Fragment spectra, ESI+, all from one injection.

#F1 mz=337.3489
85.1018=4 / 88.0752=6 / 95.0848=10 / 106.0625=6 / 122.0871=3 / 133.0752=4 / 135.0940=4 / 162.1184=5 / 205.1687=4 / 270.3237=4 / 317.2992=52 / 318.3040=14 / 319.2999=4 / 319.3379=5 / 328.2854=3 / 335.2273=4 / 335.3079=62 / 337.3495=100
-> Ion formula probably C23H45O+. This ion alone may not settle the call. Some main peaks are unassigned, so the spectrum may be mixed. tR 722 s.

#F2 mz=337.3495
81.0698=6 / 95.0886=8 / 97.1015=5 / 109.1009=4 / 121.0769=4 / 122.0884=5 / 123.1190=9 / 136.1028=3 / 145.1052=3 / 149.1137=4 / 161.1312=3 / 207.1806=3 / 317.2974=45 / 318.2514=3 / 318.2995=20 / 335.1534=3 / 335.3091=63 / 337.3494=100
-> Ion formula probably C23H45O+. This ion alone may not settle the call. Some main peaks are unassigned, so the spectrum may be mixed. tR 723 s.

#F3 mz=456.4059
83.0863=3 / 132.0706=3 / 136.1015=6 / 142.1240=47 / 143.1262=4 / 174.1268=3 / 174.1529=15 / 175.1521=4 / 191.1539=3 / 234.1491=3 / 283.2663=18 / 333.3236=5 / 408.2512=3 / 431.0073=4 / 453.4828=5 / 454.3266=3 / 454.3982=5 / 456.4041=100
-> Ion formula probably C27H54NO4+. Estimated probability 0.83. tR 724 s.
Annotated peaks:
  m/z 83.0863 C6H11+
  m/z 142.1240 C8H16NO+
  m/z 283.2663 C18H35O2+
  m/z 456.4041 C27H54NO4+ (precursor)

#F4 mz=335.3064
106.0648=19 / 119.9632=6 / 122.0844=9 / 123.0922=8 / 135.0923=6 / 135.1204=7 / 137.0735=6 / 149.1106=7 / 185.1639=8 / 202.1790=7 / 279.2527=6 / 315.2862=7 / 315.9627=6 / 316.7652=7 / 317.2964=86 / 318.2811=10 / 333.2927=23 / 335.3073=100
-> Formula candidates: C21H39N2O+ 0.92. The first would be C21H38N2O as [M+H]+. Assuming C21H39N2O+: fragments: 318.2811 C21H36NO+, 317.2964 C21H37N2+, 137.0735 C7H9N2O+, 135.0923 C8H11N2+, 123.0922 C7H11N2+, 106.0648 C7H8N+. Neutral losses: NH3 to 318.2811, H2O to 317.2964. tR 729 s.

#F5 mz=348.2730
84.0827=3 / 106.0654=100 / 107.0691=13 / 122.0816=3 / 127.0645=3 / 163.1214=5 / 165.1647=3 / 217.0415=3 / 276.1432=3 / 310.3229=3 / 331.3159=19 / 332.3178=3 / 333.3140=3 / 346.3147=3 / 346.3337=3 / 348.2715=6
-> Formula candidates: C18H38NO5+ 0.12. tR 735 s.

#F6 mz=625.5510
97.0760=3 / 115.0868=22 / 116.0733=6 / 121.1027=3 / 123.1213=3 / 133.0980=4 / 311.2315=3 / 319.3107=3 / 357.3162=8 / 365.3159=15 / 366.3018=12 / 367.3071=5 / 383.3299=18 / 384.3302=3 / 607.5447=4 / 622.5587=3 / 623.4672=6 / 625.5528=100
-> Likely formula C37H72N2O5 ([M+H]+, ion C37H73N2O5+). Estimated probability 0.91. tR 736 s.
Structure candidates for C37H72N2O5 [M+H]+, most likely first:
  Ornithine-containing lipid, CC(C)CCCCCCCCCCCC(=O)OC(CCCCCCCCCCCC(C)C)CC(=O)NC(CCCN)C(=O)O: 0.13
  something else: 0.87
Annotated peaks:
  m/z 97.0760 C5H9N2+
  m/z 115.0868 C5H11N2O+
  m/z 116.0733 C5H10NO2+
  m/z 121.1027 C9H13+
  m/z 133.0980 C5H13N2O2+
  m/z 319.3107 C21H39N2+
  m/z 357.3162 C20H41N2O3+
  m/z 365.3159 C22H41N2O2+
  m/z 366.3018 C22H40NO3+
  m/z 383.3299 C22H43N2O3+
  m/z 607.5447 C37H71N2O4+ (loss of H2O)
  m/z 625.5528 C37H73N2O5+ (precursor)

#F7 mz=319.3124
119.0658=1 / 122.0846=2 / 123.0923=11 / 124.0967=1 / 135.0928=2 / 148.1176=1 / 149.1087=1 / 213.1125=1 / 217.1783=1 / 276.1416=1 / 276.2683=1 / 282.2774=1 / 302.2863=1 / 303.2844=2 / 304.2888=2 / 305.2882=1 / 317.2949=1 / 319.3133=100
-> [M]+ of C21H39N2; a weak lead is N,N-dimethyl-1-tetradecylpyridin-1-ium-4-amine, CCCCCCCCCCCCCC[n+]1ccc(N(C)C)cc1 or something close to it. Estimated probability 0.69. tR 737 s.
Structure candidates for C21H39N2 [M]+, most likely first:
  N,N-dimethyl-1-tetradecylpyridin-1-ium-4-amine, CCCCCCCCCCCCCC[n+]1ccc(N(C)C)cc1: 0.69
  something else: 0.31
Annotated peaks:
  m/z 123.0923 C7H11N2+
  m/z 135.0928 C8H11N2+
  m/z 149.1087 C9H13N2+
  m/z 276.2683 C19H34N+ (loss of C2H5N)
  m/z 302.2863 C21H36N+ (loss of NH3)
  m/z 303.2844 C20H35N2+ (loss of CH4)
  m/z 319.3133 C21H39N2+ (precursor)

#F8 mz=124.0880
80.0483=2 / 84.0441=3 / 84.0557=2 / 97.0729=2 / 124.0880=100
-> Ion formula probably C6H10N3+. This scan alone may not settle the call. tR 738 s.

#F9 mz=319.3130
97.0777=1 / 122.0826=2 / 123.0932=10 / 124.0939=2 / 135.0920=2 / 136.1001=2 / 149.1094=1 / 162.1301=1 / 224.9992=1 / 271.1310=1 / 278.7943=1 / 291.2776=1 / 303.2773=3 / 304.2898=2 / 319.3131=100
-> [M]+ of C21H39N2; probably N,N-dimethyl-1-tetradecylpyridin-1-ium-4-amine, CCCCCCCCCCCCCC[n+]1ccc(N(C)C)cc1 or a near isomer. Estimated probability 0.70. tR 739 s.
Structure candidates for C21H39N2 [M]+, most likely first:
  N,N-dimethyl-1-tetradecylpyridin-1-ium-4-amine, CCCCCCCCCCCCCC[n+]1ccc(N(C)C)cc1: 0.70
  something else: 0.30
Annotated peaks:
  m/z 97.0777 C5H9N2+
  m/z 123.0932 C7H11N2+
  m/z 135.0920 C8H11N2+
  m/z 149.1094 C9H13N2+
  m/z 162.1301 C11H16N+
  m/z 319.3131 C21H39N2+ (precursor)

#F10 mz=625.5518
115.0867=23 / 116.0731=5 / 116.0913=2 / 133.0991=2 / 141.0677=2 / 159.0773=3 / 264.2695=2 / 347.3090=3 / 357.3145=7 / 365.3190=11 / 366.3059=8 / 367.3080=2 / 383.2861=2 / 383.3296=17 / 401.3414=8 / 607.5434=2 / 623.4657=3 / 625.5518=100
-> Likely formula C37H72N2O5 ([M+H]+, ion C37H73N2O5+). Estimated probability 0.95. tR 739 s.
Structure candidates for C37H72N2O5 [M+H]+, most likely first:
  Ornithine-containing lipid, CC(C)CCCCCCCCCCCC(=O)OC(CCCCCCCCCCCC(C)C)CC(=O)NC(CCCN)C(=O)O: 0.13
  something else: 0.87
Annotated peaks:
  m/z 115.0867 C5H11N2O+
  m/z 116.0731 C5H10NO2+
  m/z 133.0991 C5H13N2O2+
  m/z 141.0677 C6H9N2O2+
  m/z 159.0773 C6H11N2O3+
  m/z 264.2695 C18H34N+
  m/z 357.3145 C20H41N2O3+
  m/z 365.3190 C22H41N2O2+
  m/z 366.3059 C22H40NO3+
  m/z 383.2861 C22H39O5+
  m/z 383.3296 C22H43N2O3+
  m/z 401.3414 C22H45N2O4+
  m/z 607.5434 C37H71N2O4+ (loss of H2O)
  m/z 625.5518 C37H73N2O5+ (precursor)

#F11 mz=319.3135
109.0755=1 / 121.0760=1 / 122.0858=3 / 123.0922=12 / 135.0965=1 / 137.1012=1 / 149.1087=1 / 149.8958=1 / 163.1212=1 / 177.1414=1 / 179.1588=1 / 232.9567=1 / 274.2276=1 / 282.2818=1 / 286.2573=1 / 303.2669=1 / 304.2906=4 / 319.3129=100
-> [M]+ of C21H39N2; a weak lead is N,N-dimethyl-1-tetradecylpyridin-1-ium-4-amine, CCCCCCCCCCCCCC[n+]1ccc(N(C)C)cc1 or something close to it. Estimated probability 0.69. tR 740 s.
Structure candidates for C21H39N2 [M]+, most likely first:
  N,N-dimethyl-1-tetradecylpyridin-1-ium-4-amine, CCCCCCCCCCCCCC[n+]1ccc(N(C)C)cc1: 0.69
  something else: 0.31
Annotated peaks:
  m/z 109.0755 C6H9N2+
  m/z 121.0760 C7H9N2+
  m/z 123.0922 C7H11N2+
  m/z 149.1087 C9H13N2+
  m/z 177.1414 C11H17N2+
  m/z 319.3129 C21H39N2+ (precursor)

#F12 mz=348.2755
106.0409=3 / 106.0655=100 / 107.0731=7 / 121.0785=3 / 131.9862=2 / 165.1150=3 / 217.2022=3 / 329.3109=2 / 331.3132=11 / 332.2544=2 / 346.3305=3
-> Formula candidates: C18H38NO5+ 0.38. tR 740 s.

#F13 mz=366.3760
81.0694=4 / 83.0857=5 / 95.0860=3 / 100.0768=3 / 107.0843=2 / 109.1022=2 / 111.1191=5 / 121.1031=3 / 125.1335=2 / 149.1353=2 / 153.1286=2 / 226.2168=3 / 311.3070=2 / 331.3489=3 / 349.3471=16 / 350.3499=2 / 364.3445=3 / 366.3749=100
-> Likely the lipid FA 24:1 amide (C24H47NO, [M+H]+). Estimated probability 0.75. tR 741 s.
Annotated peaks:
  m/z 81.0694 C6H9+
  m/z 83.0857 C6H11+
  m/z 95.0860 C7H11+
  m/z 100.0768 C5H10NO+
  m/z 109.1022 C8H13+
  m/z 111.1191 C8H15+
  m/z 121.1031 C9H13+
  m/z 125.1335 C9H17+
  m/z 149.1353 C11H17+
  m/z 153.1286 C10H17O+
  m/z 226.2168 C14H28NO+
  m/z 349.3471 C24H45O+ (loss of NH3)
  m/z 366.3749 C24H48NO+ (precursor)

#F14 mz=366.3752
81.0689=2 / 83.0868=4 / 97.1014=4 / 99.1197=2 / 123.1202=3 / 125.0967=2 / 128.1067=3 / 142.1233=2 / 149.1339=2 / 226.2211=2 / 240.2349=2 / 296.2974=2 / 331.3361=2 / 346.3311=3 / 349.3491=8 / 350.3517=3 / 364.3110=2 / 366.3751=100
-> Likely the lipid FA 24:1 amide (C24H47NO, [M+H]+). Estimated probability 0.75. tR 742 s.
Annotated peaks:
  m/z 81.0689 C6H9+
  m/z 83.0868 C6H11+
  m/z 97.1014 C7H13+
  m/z 125.0967 C8H13O+
  m/z 128.1067 C7H14NO+
  m/z 142.1233 C8H16NO+
  m/z 149.1339 C11H17+
  m/z 240.2349 C15H30NO+
  m/z 296.2974 C19H38NO+ (loss of C5H10)
  m/z 331.3361 C24H43+ (loss of H2O + NH3)
  m/z 349.3491 C24H45O+ (loss of NH3)
  m/z 366.3751 C24H48NO+ (precursor)

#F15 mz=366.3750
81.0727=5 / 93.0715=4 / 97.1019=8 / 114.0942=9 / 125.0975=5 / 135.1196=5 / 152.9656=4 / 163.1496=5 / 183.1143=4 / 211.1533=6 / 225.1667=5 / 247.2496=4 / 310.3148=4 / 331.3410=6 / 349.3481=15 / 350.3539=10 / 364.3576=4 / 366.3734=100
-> Ion formula probably C24H48NO+. Estimated probability 0.89. tR 743 s.
Annotated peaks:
  m/z 93.0715 C7H9+
  m/z 97.1019 C7H13+
  m/z 125.0975 C8H13O+
  m/z 135.1196 C10H15+
  m/z 163.1496 C12H19+
  m/z 310.3148 C20H40NO+ (loss of C4H8)
  m/z 331.3410 C24H43+ (loss of H2O + NH3)
  m/z 349.3481 C24H45O+ (loss of NH3)
  m/z 366.3734 C24H48NO+ (precursor)

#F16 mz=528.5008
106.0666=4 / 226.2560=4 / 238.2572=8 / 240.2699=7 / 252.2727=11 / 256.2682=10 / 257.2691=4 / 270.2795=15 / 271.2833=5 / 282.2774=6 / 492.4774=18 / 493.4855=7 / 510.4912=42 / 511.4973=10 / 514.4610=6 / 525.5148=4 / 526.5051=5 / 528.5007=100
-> Likely formula C32H65NO4 ([M+H]+, ion C32H66NO4+). Estimated probability 0.94. tR 744 s.
Annotated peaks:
  m/z 106.0666 C7H8N+
  m/z 226.2560 C15H32N+
  m/z 238.2572 C16H32N+
  m/z 240.2699 C16H34N+
  m/z 252.2727 C17H34N+
  m/z 256.2682 C16H34NO+
  m/z 270.2795 C17H36NO+
  m/z 492.4774 C32H62NO2+ (loss of 2 H2O)
  m/z 510.4912 C32H64NO3+ (loss of H2O)
  m/z 528.5007 C32H66NO4+ (precursor)

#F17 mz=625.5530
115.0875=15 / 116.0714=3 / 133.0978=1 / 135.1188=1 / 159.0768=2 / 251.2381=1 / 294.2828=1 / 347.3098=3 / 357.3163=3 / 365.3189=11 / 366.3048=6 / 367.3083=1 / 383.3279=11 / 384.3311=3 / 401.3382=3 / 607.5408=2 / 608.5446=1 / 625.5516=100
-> Likely formula C37H72N2O5 ([M+H]+, ion C37H73N2O5+). Likely class: Carboxylic acids and derivatives. Estimated probability 0.98. tR 746 s.
Structure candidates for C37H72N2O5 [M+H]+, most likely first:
  Ornithine-containing lipid, CC(C)CCCCCCCCCCCC(=O)OC(CCCCCCCCCCCC(C)C)CC(=O)NC(CCCN)C(=O)O: 0.13
  something else: 0.87
Annotated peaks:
  m/z 115.0875 C5H11N2O+
  m/z 116.0714 C5H10NO2+
  m/z 133.0978 C5H13N2O2+
  m/z 135.1188 C10H15+
  m/z 159.0768 C6H11N2O3+
  m/z 251.2381 C17H31O+
  m/z 294.2828 C19H36NO+
  m/z 357.3163 C20H41N2O3+
  m/z 365.3189 C22H41N2O2+
  m/z 366.3048 C22H40NO3+
  m/z 383.3279 C22H43N2O3+
  m/z 401.3382 C22H45N2O4+
  m/z 607.5408 C37H71N2O4+ (loss of H2O)
  m/z 625.5516 C37H73N2O5+ (precursor)

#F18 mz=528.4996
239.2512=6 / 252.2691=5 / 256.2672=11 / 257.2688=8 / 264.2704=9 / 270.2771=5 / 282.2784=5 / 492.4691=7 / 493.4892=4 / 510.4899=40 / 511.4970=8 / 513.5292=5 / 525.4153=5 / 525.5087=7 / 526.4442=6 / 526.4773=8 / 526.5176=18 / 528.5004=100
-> Ion formula probably C32H66NO4+. Estimated probability 0.61. tR 746 s.
Annotated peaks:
  m/z 252.2691 C17H34N+
  m/z 256.2672 C16H34NO+
  m/z 264.2704 C18H34N+
  m/z 282.2784 C18H36NO+
  m/z 510.4899 C32H64NO3+ (loss of H2O)
  m/z 528.5004 C32H66NO4+ (precursor)

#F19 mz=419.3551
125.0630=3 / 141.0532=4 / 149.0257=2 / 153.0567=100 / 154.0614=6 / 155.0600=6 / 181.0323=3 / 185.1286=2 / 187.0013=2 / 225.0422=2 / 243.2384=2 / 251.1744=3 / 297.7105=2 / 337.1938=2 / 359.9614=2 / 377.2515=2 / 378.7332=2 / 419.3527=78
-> Likely formula C27H46O3 ([M+H]+, ion C27H47O3+). This scan alone may not settle the call. Estimated probability 0.78. tR 748 s.
Annotated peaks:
  m/z 153.0567 C8H9O3+

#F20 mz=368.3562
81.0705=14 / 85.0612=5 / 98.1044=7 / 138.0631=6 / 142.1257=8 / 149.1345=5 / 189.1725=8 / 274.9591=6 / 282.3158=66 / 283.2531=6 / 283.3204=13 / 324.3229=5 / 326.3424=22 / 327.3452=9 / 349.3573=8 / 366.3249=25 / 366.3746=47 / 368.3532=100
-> Composition C23H46NO2+; not identified further. This scan alone may not settle the call. Estimated probability 0.92. tR 751 s.
Annotated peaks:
  m/z 81.0705 C6H9+
  m/z 142.1257 C8H16NO+
  m/z 149.1345 C11H17+
  m/z 282.3158 C19H40N+ (loss of C4H6O2)
  m/z 326.3424 C21H44NO+ (loss of C2H2O)
  m/z 368.3532 C23H46NO2+ (precursor)

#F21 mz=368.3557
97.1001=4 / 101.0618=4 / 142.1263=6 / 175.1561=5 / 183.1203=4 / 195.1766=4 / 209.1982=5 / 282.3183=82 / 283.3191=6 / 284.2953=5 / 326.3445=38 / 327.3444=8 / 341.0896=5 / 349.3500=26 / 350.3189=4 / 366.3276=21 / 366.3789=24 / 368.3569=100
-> Ion formula probably C23H46NO2+. Estimated probability 0.57. tR 751 s.
Annotated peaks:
  m/z 97.1001 C7H13+
  m/z 101.0618 C5H9O2+
  m/z 195.1766 C13H23O+
  m/z 282.3183 C19H40N+ (loss of C4H6O2)
  m/z 284.2953 C18H38NO+ (loss of C5H8O)
  m/z 326.3445 C21H44NO+ (loss of C2H2O)
  m/z 368.3569 C23H46NO2+ (precursor)

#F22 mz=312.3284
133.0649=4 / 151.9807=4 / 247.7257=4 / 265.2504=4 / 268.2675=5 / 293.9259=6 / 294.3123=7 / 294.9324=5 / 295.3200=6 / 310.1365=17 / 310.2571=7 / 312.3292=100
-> Ion formula probably C20H42NO+. This scan alone may not settle the call. tR 754 s.

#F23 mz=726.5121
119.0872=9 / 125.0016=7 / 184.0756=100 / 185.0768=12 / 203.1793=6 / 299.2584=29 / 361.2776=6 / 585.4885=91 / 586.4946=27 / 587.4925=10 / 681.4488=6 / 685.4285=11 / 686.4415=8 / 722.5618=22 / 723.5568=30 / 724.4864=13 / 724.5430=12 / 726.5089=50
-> Ion formula probably C40H73NO8P+. Likely class: Glycerophospholipids. Estimated probability 0.87. tR 757 s.
Annotated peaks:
  m/z 119.0872 C9H11+
  m/z 125.0016 C2H6O4P+
  m/z 203.1793 C15H23+
  m/z 299.2584 C18H35O3+
  m/z 361.2776 C23H37O3+
  m/z 585.4885 C38H65O4+
  m/z 681.4488 C38H66O8P+ (loss of C2H7N)
  m/z 726.5089 C40H73NO8P+ (precursor)

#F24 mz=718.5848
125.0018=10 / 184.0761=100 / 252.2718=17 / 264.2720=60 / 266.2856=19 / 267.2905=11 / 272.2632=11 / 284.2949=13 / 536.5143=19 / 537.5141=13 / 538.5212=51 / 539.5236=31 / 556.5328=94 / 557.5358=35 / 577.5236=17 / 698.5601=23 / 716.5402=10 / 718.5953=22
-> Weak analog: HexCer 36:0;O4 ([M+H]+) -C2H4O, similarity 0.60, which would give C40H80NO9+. Formula candidates: C40H80NO9+ 0.72; C40H81NO7P+ 0.10. The first would be C40H79NO9 as [M+H]+. Assuming C40H80NO9+: peaks explained: 577.5236 C37H69O4+, 556.5328 C34H70NO4+, 539.5236 C38H67O+, 538.5212 C34H68NO3+, 536.5143 C34H66NO3+, 284.2949 C18H38NO+, 272.2632 C16H34NO2+, 266.2856 C18H36N+, 264.2720 C18H34N+, 252.2718 C17H34N+, 184.0761 C12H10NO+. Neutral losses: C6H10O5 to 556.5328, C6H12O6 to 538.5212. tR 758 s.

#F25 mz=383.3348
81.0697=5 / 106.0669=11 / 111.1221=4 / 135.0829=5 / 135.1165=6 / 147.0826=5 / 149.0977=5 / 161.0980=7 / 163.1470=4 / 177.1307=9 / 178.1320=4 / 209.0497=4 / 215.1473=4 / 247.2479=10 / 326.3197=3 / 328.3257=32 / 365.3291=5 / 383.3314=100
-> Ion formula probably C27H43O+. This scan alone may not settle the call. tR 765 s.

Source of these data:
Organism or sample type: Mus musculus
Mass spectrometer: maXis
Preparation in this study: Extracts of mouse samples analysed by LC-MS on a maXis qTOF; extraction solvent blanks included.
Model: MUP-uPA
Genotype: Cd8a knockout
Study: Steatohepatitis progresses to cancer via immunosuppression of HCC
